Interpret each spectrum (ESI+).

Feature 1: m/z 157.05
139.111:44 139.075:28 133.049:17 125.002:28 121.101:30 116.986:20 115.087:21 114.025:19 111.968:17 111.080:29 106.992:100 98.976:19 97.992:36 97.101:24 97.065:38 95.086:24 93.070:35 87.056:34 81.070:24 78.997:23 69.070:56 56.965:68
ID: Low-mass fragments fit 97.065 C6H9O+, 87.056 C3H7N2O+. Formula: undetermined. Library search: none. Retention time: 12.4 min.

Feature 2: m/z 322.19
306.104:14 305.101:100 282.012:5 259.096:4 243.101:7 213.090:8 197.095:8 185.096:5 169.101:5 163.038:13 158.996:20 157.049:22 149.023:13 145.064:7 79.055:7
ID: Low-mass fragments fit 145.064 C10H9O+. Formula: undetermined. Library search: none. Retention time: 12.4 min.

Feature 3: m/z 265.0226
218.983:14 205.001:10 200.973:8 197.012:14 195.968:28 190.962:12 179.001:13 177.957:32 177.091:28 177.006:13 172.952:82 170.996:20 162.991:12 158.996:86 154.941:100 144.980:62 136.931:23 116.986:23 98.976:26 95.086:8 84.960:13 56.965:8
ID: Formula: undetermined. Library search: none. Retention time: 12.5 min.

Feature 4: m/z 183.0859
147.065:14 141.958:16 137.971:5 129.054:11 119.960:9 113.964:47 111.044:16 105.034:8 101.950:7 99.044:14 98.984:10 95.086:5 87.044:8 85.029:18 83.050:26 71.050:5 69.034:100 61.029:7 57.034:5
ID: Formula: undetermined. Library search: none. Retention time: 12.5 min.

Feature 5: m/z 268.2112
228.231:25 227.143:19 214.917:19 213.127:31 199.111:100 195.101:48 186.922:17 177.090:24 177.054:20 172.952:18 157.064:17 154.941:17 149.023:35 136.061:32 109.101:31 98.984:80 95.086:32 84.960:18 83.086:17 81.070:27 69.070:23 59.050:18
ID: Low-mass fragments fit 109.101 C8H13+, 95.086 C7H11+, 81.070 C6H9+. Formula: undetermined. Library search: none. Retention time: 12.5 min.

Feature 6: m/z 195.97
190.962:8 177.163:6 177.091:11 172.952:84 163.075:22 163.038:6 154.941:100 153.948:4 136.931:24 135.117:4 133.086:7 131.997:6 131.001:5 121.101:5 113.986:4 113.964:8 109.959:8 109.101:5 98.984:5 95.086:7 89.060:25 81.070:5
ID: Formula: undetermined. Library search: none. Retention time: 12.5 min.

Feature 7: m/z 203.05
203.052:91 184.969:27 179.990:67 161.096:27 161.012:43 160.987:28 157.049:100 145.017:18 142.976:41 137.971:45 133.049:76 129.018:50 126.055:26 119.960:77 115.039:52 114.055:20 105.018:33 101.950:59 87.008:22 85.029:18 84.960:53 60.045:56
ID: Low-mass fragments fit 126.055 C6H8NO2+, 115.039 C5H7O3+, 87.008 C3H3O3+. Formula: undetermined. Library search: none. Retention time: 12.5 min.

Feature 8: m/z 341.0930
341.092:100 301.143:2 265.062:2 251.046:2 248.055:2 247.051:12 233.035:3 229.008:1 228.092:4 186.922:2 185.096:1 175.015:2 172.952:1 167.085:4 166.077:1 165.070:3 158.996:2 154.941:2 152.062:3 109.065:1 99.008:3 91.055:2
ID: Low-mass fragments fit 109.065 C7H9O+, 99.008 C4H3O3+, 91.055 C7H7+. Formula: undetermined. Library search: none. Retention time: 12.6 min.

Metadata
Organism or sample type: Aspergillus wentii
Acquired on: Q Exactive
Title: FAC-MS A terreus
Accession: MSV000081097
